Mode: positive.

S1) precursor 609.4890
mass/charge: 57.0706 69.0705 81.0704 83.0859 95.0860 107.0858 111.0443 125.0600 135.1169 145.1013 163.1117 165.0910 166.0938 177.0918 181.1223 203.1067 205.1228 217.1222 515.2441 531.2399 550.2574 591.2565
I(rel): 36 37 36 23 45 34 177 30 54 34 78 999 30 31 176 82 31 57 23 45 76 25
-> Low-mass fragments fit 163.1117 C11H15O+, 111.0443 C6H7O2+. RT = 602 s

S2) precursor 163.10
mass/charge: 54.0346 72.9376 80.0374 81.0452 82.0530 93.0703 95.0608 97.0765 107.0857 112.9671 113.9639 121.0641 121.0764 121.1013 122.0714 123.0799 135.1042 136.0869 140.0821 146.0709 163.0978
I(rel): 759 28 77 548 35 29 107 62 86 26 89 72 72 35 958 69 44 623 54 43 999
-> Low-mass fragments fit 121.0764 C7H9N2+, 107.0857 C8H11+, 95.0608 C5H7N2+, 81.0452 C4H5N2+, 54.0346 C3H4N+. RT = 603 s

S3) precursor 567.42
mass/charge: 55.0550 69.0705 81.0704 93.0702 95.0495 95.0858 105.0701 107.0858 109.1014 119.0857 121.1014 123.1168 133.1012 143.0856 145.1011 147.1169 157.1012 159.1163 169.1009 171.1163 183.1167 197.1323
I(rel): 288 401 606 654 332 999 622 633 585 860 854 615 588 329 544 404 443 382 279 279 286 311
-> Low-mass fragments fit 169.1009 C13H13+, 157.1012 C12H13+, 145.1011 C11H13+, 143.0856 C11H11+, 123.1168 C9H15+, 119.0857 C9H11+, 109.1014 C8H13+, 107.0858 C8H11+, 105.0701 C8H9+, 95.0858 C7H11+, 95.0495 C6H7O+, 93.0702 C7H9+, 81.0704 C6H9+, 69.0705 C5H9+, 55.0550 C4H7+. RT = 604 s

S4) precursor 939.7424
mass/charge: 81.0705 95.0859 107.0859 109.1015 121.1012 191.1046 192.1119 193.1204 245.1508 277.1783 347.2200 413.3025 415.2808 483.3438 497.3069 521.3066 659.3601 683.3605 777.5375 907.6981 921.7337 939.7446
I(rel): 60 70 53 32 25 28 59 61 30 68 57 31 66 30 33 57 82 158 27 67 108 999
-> Low-mass fragments fit 109.1015 C8H13+, 107.0859 C8H11+, 95.0859 C7H11+, 81.0705 C6H9+. RT = 604 s

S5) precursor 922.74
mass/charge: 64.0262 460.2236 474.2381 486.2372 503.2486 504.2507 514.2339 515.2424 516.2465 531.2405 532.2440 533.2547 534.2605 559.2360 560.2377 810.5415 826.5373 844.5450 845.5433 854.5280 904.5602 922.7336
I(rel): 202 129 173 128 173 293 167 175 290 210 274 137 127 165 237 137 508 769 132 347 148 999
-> Unknown. RT = 605 s

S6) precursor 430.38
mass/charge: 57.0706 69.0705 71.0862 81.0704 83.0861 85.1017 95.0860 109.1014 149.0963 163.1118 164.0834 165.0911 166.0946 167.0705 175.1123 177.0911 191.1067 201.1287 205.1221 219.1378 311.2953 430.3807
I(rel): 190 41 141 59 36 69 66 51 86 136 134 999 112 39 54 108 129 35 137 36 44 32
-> Low-mass fragments fit 163.1118 C11H15O+, 149.0963 C10H13O+, 109.1014 C8H13+, 95.0860 C7H11+, 85.1017 C6H13+, 81.0704 C6H9+, 71.0862 C5H11+, 57.0706 C4H9+. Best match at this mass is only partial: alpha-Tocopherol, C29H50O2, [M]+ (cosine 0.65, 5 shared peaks). RT = 605 s

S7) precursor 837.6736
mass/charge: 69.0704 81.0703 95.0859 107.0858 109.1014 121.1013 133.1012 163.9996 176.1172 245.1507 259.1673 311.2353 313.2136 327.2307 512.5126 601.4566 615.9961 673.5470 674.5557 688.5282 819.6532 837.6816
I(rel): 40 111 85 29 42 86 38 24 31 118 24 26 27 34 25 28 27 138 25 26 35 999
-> Low-mass fragments fit 109.1014 C8H13+, 107.0858 C8H11+, 95.0859 C7H11+, 81.0703 C6H9+, 69.0704 C5H9+. RT = 605 s

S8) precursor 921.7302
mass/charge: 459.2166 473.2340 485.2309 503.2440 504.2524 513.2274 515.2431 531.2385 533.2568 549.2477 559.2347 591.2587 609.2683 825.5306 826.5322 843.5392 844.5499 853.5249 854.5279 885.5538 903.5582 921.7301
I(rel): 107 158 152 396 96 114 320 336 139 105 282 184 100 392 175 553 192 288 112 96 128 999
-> Unassigned. RT = 606 s

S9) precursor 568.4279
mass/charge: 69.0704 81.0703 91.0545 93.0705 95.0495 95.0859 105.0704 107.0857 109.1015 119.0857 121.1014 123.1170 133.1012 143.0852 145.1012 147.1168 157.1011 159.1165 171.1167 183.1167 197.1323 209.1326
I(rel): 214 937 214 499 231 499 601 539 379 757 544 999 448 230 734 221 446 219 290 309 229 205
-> Low-mass fragments fit 171.1167 C13H15+, 159.1165 C12H15+, 157.1011 C12H13+, 145.1012 C11H13+, 143.0852 C11H11+, 123.1170 C9H15+, 119.0857 C9H11+, 109.1015 C8H13+, 107.0857 C8H11+, 105.0704 C8H9+, 95.0859 C7H11+, 95.0495 C6H7O+, 93.0705 C7H9+, 91.0545 C7H7+, 81.0703 C6H9+, 69.0704 C5H9+. Commonly read as 91.0545 (benzyl or tropylium), though other structures fit. RT = 607 s

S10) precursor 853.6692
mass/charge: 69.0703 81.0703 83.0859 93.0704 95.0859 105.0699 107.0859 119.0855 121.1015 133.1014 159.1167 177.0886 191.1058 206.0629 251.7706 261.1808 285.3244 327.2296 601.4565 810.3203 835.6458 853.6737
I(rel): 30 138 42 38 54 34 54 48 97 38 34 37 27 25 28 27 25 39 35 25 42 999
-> Low-mass fragments fit 159.1167 C12H15+, 119.0855 C9H11+, 107.0859 C8H11+, 105.0699 C8H9+, 95.0859 C7H11+, 93.0704 C7H9+, 83.0859 C6H11+, 81.0703 C6H9+, 69.0703 C5H9+. RT = 607 s

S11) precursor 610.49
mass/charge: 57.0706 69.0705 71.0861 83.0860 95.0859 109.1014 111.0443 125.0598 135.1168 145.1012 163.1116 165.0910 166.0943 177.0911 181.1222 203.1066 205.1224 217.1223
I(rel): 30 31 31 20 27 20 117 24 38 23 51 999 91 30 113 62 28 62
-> Low-mass fragments fit 111.0443 C6H7O2+. RT = 607 s

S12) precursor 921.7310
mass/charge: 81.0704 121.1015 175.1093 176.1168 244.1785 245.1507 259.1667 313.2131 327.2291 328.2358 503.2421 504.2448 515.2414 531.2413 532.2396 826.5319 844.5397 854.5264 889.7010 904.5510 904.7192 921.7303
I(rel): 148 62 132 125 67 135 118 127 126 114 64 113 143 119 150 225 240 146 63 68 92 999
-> Low-mass fragments fit 81.0704 C6H9+. RT = 608 s

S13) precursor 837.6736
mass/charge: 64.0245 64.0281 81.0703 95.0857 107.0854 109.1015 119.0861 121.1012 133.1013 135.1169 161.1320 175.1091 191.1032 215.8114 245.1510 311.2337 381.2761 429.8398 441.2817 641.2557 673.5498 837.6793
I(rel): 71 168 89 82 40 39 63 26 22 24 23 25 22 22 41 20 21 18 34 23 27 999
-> Low-mass fragments fit 119.0861 C9H11+, 109.1015 C8H13+, 107.0854 C8H11+, 95.0857 C7H11+, 81.0703 C6H9+. RT = 609 s

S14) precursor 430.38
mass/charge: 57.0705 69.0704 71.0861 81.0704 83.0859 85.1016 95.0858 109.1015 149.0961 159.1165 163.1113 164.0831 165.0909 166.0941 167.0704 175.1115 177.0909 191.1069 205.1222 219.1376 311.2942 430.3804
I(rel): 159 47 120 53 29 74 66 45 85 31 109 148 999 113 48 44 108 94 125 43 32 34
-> Low-mass fragments fit 149.0961 C10H13O+, 95.0858 C7H11+, 85.1016 C6H13+, 81.0704 C6H9+, 71.0861 C5H11+, 57.0705 C4H9+. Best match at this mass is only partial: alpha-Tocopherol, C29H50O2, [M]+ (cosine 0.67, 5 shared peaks). RT = 609 s

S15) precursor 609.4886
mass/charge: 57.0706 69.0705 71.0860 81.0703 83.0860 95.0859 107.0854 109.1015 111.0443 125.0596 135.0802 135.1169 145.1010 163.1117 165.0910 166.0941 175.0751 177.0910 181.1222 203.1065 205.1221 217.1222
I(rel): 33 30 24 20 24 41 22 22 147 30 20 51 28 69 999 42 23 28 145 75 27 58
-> Low-mass fragments fit 163.1117 C11H15O+, 111.0443 C6H7O2+. RT = 609 s

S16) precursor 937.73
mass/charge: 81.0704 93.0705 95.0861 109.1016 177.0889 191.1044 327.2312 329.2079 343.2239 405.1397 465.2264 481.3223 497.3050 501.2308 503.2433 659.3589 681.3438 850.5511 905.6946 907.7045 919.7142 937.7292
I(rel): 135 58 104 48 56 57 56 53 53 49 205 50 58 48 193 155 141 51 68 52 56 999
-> Low-mass fragments fit 109.1016 C8H13+, 95.0861 C7H11+, 93.0705 C7H9+, 81.0704 C6H9+. RT = 609 s

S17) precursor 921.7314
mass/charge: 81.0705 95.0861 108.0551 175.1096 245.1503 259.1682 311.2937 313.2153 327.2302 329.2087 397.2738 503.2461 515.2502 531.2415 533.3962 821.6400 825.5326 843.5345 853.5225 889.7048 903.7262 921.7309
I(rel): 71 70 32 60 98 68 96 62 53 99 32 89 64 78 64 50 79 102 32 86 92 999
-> Low-mass fragments fit 95.0861 C7H11+, 81.0705 C6H9+. RT = 609 s

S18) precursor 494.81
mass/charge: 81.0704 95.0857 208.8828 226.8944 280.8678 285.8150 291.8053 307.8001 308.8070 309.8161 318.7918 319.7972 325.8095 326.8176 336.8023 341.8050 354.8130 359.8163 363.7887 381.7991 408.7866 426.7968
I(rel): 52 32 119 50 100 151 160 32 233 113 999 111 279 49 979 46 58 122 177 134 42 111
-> Likely inorganic or metal-containing ion. (p = 0.80). RT = 610 s

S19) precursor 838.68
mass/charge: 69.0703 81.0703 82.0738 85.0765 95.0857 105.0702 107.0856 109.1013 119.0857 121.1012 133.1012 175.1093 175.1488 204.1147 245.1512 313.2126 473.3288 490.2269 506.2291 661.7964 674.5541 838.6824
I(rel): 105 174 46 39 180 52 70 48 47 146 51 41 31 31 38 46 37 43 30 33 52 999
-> Low-mass fragments fit 119.0857 C9H11+, 109.1013 C8H13+, 107.0856 C8H11+, 105.0702 C8H9+, 95.0857 C7H11+, 85.0765 C4H9N2+, 81.0703 C6H9+, 69.0703 C5H9+. RT = 610 s

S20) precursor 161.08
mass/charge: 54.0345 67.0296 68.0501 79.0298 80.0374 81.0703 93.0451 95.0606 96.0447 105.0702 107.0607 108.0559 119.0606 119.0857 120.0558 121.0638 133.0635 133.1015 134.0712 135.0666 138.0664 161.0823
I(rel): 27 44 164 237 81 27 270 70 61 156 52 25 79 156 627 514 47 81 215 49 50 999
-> Low-mass fragments fit 107.0607 C6H7N2+, 96.0447 C5H6NO+, 95.0606 C5H7N2+, 93.0451 C5H5N2+, 79.0298 C4H3N2+, 68.0501 C4H6N+, 67.0296 C3H3N2+. RT = 610 s

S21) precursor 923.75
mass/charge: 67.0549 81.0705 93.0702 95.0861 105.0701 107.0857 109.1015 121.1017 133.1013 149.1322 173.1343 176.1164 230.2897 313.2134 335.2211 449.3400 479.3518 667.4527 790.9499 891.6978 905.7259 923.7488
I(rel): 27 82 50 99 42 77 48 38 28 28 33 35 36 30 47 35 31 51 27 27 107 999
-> Low-mass fragments fit 149.1322 C11H17+, 109.1015 C8H13+, 107.0857 C8H11+, 105.0701 C8H9+, 95.0861 C7H11+, 93.0702 C7H9+, 81.0705 C6H9+, 67.0549 C5H7+. RT = 611 s

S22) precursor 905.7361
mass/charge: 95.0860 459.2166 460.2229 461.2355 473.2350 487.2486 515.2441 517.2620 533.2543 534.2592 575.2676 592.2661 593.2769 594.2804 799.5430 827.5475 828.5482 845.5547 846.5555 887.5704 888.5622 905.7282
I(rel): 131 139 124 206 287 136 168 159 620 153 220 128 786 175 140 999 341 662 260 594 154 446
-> Low-mass fragments fit 95.0860 C7H11+. RT = 611 s

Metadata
Organism or sample type: Euphorbiaceae
Instrument: Q-Exactive Plus
Preparation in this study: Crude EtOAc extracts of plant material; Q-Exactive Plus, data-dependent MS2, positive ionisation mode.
Material: plant crude extract
Extract: ethyl acetate
Method: Q-Exactive Plus, ddMS2, positive mode
Setting: New Caledonia
Data set: New Caledonian Euphorbiaceae part1
